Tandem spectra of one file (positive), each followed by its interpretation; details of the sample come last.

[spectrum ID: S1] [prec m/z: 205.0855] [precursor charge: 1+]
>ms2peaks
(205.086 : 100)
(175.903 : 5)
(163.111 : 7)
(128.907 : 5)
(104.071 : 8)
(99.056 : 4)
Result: Best ion formula, uncertain: C12H13O3+. This scan alone may not settle the call. Retention 335 s.

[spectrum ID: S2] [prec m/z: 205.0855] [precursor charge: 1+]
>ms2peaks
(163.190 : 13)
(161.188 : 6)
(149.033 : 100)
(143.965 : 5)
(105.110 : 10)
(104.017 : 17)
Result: Best ion formula, uncertain: C12H13O3+. This scan alone may not settle the call. Much of the strong signal is not assigned to this ion. Retention 336 s.

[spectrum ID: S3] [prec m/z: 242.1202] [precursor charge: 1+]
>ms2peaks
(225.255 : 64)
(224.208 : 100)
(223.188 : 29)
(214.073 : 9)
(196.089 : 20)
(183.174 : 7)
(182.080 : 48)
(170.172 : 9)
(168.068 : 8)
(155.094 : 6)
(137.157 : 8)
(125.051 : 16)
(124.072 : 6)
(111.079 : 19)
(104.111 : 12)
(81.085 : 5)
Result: Best ion formula, uncertain: C12H20NO2S+. This scan alone may not settle the call. Much of the strong signal is not assigned to this ion. Retention 338 s.

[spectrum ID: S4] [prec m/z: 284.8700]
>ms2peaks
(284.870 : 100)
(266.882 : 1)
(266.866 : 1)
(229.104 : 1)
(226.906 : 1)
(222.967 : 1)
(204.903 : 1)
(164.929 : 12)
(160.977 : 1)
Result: Reads as inorganic or metal-containing ion. Confidence 0.80. Retention 343 s.

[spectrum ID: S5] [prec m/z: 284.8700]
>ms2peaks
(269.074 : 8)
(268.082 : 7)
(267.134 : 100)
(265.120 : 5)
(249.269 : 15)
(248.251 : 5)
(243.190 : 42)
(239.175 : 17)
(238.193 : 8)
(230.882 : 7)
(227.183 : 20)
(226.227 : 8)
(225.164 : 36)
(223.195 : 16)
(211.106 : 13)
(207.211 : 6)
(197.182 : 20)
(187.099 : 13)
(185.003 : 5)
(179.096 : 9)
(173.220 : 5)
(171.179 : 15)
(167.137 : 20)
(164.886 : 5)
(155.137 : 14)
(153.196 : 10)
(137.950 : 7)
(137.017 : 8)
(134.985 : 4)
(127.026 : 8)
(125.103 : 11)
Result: Reads as inorganic or metal-containing ion. This scan alone may not settle the call. Confidence 0.78. Retention 344 s.

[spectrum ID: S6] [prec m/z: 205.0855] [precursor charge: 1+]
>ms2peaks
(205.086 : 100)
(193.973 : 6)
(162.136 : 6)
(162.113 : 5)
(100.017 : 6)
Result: Best ion formula, uncertain: C12H13O3+. This scan alone may not settle the call. Retention 345 s.

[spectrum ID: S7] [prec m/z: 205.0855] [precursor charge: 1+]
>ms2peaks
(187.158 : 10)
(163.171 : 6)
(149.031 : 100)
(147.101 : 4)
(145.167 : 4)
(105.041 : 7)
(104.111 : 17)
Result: Best ion formula, uncertain: C12H13O3+. This scan alone may not settle the call. Much of the strong signal is not assigned to this ion. Retention 346 s.

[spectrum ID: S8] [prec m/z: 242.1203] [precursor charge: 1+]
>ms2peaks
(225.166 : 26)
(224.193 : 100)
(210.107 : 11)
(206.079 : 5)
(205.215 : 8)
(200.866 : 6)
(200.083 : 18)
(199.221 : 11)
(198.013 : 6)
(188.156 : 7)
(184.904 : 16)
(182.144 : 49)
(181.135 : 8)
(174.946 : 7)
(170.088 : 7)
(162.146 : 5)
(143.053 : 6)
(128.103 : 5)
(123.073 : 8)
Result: Best ion formula, uncertain: C12H20NO2S+. This scan alone may not settle the call. Much of the strong signal is not assigned to this ion. Retention 349 s.

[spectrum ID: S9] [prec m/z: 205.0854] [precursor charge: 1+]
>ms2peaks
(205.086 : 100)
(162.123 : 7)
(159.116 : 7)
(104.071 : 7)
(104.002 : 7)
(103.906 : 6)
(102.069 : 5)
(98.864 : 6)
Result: Best ion formula, uncertain: C12H13O3+. This scan alone may not settle the call. Retention 355 s.

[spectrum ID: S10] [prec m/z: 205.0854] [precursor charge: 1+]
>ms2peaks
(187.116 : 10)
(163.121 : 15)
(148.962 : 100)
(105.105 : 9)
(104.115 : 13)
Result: Best ion formula, uncertain: C12H13O3+. This scan alone may not settle the call. Much of the strong signal is not assigned to this ion. Retention 356 s.

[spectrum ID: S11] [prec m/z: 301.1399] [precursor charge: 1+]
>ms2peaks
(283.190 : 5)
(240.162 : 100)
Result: Best ion formula, uncertain: C16H22NaO4+. This scan alone may not settle the call. Retention 356 s.

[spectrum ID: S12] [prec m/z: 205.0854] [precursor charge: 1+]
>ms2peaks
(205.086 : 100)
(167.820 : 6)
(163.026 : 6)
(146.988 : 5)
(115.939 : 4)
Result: Best ion formula, uncertain: C12H13O3+. This scan alone may not settle the call. Retention 364 s.

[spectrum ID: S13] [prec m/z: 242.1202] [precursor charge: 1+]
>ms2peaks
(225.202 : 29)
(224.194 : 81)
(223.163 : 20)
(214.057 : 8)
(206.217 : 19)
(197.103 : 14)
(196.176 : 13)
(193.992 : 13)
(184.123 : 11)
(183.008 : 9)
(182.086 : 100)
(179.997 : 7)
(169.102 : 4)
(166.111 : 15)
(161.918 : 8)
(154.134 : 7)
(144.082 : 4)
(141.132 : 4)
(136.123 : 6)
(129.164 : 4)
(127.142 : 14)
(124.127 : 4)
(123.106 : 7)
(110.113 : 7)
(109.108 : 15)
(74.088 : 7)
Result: Best ion formula, uncertain: C12H20NO2S+. This scan alone may not settle the call. Much of the strong signal is not assigned to this ion. Retention 367 s.

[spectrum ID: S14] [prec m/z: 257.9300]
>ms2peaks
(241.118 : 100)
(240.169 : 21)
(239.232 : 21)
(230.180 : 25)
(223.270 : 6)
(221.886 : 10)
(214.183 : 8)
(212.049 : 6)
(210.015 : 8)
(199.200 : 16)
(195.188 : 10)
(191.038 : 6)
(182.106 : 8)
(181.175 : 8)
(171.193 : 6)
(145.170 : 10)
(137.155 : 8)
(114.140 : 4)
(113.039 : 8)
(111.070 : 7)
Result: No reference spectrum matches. No formula scored well. Retention 372 s.

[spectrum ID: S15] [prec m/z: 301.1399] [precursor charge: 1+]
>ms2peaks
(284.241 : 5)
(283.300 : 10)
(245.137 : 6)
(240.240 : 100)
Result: The ion is C16H22NaO4+. Another ion of the same compound would help confirm this. Retention 384 s.

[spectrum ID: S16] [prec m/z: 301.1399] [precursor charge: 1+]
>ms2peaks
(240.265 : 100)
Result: The ion is C16H22NaO4+. Another ion of the same compound would help confirm this. Retention 393 s.

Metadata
Instrument: LTQ Velos ETD
Run details: method: LC-MS/MS lipidomics positive mode; run type: blank
Title: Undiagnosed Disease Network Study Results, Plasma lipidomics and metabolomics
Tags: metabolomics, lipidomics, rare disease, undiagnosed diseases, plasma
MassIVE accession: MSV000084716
